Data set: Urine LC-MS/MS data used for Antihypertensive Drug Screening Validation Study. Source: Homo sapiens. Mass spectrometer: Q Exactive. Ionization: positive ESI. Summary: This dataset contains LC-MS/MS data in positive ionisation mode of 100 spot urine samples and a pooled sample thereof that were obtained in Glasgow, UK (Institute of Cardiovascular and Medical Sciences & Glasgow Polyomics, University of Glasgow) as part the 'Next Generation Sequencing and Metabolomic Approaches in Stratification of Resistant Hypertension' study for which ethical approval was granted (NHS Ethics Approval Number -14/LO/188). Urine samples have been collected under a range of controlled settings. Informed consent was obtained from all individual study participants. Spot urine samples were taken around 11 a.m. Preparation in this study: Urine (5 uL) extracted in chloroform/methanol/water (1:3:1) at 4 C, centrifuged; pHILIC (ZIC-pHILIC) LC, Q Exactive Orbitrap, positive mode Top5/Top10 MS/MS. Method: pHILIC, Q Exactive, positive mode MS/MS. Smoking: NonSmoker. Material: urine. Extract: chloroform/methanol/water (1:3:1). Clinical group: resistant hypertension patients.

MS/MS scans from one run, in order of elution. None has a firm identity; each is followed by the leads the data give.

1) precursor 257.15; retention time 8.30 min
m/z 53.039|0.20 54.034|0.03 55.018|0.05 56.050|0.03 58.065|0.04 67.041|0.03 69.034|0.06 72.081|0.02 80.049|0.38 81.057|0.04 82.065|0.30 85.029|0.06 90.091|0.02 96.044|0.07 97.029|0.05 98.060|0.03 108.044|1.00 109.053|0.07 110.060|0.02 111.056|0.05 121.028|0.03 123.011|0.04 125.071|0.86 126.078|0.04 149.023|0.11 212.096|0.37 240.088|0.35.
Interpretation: Small ions: 125.071 C6H9N2O+, 111.056 C5H7N2O+, 108.044 C6H6NO+, 96.044 C5H6NO+, 85.029 C4H5O2+, 82.065 C5H8N+, 80.049 C5H6N+, 69.034 C4H5O+, 53.039 C4H5+. Formula: undetermined. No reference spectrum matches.

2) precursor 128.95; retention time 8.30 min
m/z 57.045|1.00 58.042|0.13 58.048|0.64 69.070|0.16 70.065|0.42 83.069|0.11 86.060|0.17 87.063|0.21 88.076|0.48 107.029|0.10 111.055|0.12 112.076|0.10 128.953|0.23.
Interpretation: Formula: undetermined. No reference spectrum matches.

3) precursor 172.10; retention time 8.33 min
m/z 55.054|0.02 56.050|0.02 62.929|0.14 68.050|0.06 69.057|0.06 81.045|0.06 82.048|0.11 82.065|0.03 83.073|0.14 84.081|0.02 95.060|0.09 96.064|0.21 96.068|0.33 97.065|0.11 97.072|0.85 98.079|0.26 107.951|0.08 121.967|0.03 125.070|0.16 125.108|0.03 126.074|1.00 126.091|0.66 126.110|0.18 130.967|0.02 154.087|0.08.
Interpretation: Formula: undetermined. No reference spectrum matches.
